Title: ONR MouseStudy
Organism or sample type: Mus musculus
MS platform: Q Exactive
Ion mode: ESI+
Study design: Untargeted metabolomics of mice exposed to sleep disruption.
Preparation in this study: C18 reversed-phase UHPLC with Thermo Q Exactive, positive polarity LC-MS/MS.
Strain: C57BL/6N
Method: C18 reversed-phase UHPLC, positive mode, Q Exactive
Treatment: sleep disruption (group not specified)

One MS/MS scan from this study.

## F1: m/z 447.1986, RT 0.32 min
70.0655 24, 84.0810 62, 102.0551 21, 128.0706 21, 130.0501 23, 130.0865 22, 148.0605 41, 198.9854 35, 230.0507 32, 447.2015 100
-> By mass alone: 130.0501 C5H8NO3+, 102.0551 C4H8NO2+, 84.0810 C5H10N+, 70.0655 C4H8N+. Commonly read as 84.0810 (lysine or pipecolate immonium), 70.0655 (proline immonium), though other structures fit. No confident formula. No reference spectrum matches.
